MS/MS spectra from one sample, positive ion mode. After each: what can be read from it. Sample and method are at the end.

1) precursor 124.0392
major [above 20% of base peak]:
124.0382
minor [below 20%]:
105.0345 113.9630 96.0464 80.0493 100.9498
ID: Best ion formula, uncertain: C6H6NO2+. Retention 193 s.

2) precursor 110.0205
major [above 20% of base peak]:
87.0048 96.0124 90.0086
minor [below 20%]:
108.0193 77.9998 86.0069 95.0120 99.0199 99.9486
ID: Reads as magnesium adduct ion (MgC2H4N3O+). A better scan would help confirm this. Estimated probability 0.90. Retention 193 s.

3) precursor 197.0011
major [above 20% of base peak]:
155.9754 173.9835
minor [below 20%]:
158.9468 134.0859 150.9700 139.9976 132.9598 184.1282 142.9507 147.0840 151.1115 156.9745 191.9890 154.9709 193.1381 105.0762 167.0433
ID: Likely inorganic or metal-containing ion. Estimated probability 0.80. Retention 194 s.

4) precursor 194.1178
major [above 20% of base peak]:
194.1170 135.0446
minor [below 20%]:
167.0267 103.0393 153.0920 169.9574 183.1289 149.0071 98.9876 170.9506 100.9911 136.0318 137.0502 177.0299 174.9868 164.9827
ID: Best ion formula, uncertain: C11H16NO2+. A better scan would help confirm this. Retention 194 s.

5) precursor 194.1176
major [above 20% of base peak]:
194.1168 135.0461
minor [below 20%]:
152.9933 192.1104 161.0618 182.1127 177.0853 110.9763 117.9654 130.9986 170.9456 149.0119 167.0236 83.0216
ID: Best ion formula, uncertain: C11H16NO2+. A better scan would help confirm this. Retention 197 s.

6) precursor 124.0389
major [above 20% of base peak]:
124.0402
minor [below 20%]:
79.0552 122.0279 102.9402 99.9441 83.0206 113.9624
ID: Best ion formula, uncertain: C6H6NO2+. A better scan would help confirm this. Retention 198 s.

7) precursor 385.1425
major [above 20% of base peak]:
180.1015 [C10H14NO2+] 303.1685 [C17H23N2O3+ (loss of H2O3S)] 304.1727
minor [below 20%]:
124.0767 [C7H10NO+] 162.0950 [C7H16NOS+] 125.0788 328.9748 139.0988 109.1223 301.0173 256.0013 361.9006 383.3138 268.0764 [C16H14NOS+] 258.0638 305.1785 327.2316 211.1489
ID: Best ion formula, uncertain: C17H25N2O6S+. A better scan would help confirm this. Estimated probability 0.74. Retention 200 s.

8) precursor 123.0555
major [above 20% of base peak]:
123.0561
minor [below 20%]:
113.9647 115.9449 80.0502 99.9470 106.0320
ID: C6H7N2O+; most likely C6H6N2O as [M+H]+. No structure assigned. Retention 201 s.

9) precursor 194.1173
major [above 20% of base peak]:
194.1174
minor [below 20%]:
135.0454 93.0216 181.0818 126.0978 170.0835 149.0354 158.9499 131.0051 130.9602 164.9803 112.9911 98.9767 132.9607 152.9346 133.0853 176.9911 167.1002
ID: Best ion formula, uncertain: C11H16NO2+. Retention 201 s.

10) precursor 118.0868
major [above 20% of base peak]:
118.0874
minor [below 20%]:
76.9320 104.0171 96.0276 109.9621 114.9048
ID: Best ion formula, uncertain: C5H12NO2+. Retention 202 s.

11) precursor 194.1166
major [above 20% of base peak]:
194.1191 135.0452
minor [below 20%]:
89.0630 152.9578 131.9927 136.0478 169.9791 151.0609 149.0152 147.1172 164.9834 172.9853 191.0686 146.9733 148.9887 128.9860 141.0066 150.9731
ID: Best ion formula, uncertain: C11H16NO2+. A better scan would help confirm this. Retention 203 s.

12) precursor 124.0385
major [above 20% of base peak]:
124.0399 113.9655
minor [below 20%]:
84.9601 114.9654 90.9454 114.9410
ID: Ion formula C6H6NO2+; adduct and structure open. A better scan would help confirm this. Retention 203 s.

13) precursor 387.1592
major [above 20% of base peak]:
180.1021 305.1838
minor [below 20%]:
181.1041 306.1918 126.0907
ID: Formula candidates: C17H27N2O6S+ 0.08. Retention 204 s.

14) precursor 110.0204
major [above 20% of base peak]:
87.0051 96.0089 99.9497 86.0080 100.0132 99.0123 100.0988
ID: Reads as magnesium adduct ion (MgC2H7O2Na+). Estimated probability 0.81. Retention 205 s.

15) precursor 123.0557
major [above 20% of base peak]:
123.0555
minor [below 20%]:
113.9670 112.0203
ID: Best ion formula, uncertain: C6H7N2O+. A better scan would help confirm this. Retention 206 s.

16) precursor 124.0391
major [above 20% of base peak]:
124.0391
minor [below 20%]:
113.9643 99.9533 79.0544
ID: Ion formula C6H6NO2+; adduct and structure open. A better scan would help confirm this. Retention 207 s.

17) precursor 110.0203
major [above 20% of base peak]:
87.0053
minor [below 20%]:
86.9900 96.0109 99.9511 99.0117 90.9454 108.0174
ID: Reads as magnesium adduct ion (MgC2H7O2Na+). A better scan would help confirm this. Estimated probability 0.80. Retention 207 s.

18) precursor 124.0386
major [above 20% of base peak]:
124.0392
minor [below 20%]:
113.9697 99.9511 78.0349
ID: Best ion formula, uncertain: C6H6NO2+. Retention 208 s.

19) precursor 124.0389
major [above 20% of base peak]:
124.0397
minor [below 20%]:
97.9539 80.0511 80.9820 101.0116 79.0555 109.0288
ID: Best ion formula, uncertain: C6H6NO2+. A better scan would help confirm this. Retention 209 s.

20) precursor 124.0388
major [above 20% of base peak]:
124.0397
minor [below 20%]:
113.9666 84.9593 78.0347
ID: Best ion formula, uncertain: C6H6NO2+. Retention 210 s.

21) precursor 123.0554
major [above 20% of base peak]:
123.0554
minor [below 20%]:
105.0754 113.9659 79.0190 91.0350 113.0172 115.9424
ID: Ion formula C6H7N2O+; adduct and structure open. A better scan would help confirm this. Retention 211 s.

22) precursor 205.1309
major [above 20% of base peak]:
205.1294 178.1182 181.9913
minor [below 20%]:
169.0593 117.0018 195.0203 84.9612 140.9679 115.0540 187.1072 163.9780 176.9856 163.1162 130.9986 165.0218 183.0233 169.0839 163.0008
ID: Best ion formula, uncertain: C10H18N2NaO+. A better scan would help confirm this. Some main peaks are unassigned, so the spectrum may be mixed. Retention 211 s.

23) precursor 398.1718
major [above 20% of base peak]:
398.1720 [C21H24N3O5+ (precursor)] 227.1173 [C14H15N2O+] 255.1114 [C15H15N2O2+] 283.1080 [C16H15N2O3+]
minor [below 20%]:
228.1174 284.1044 158.0584 [C10H8NO+] 256.1200 314.9296 226.1287 213.9829 204.1539 225.0523 283.9755 176.0685 [C10H10NO2+] 183.0998 227.0811 [C13H11N2O2+] 392.0123
ID: C21H24N3O5+; most likely C21H23N3O5 as [M+H]+. No structure assigned. Estimated probability 0.79. Retention 213 s.
Structure candidates for C21H23N3O5 [M+H]+, most likely first: O=C(Cc1c[nH]c2ccccc12)C(=O)N1CCCC1C(=O)N1CCCC1C(=O)O (in silico): 21%; not listed: 79%

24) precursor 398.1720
major [above 20% of base peak]:
227.1146 398.1696 [C21H24N3O5+ (precursor)] 255.1123 [C15H15N2O2+] 283.1097 256.0884 213.1212 [C10H17N2O3+]
minor [below 20%]:
130.0649 [C9H8N+] 338.7032 284.9098 351.1642 334.6976 337.2014 158.0525 255.9215 263.0074 337.1788 330.0902 226.1137
ID: C21H24N3O5+; most likely C21H23N3O5 as [M+H]+. No structure assigned. A better scan would help confirm this. Estimated probability 0.79. Retention 215 s.
Structure candidates for C21H23N3O5 [M+H]+, most likely first: O=C(Cc1c[nH]c2ccccc12)C(=O)N1CCCC1C(=O)N1CCCC1C(=O)O (in silico): 15%; not listed: 85%

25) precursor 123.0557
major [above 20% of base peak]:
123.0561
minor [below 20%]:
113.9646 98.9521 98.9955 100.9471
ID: Best ion formula, uncertain: C6H7N2O+. Retention 217 s.

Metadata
Species: Mus musculus
Mass spectrometer: maXis
Study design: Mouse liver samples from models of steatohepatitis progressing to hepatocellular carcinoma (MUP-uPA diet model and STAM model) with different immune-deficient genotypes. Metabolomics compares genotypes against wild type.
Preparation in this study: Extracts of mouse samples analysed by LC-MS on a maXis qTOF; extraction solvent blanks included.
Model: MUP-uPA
Genotype: wild type
Study: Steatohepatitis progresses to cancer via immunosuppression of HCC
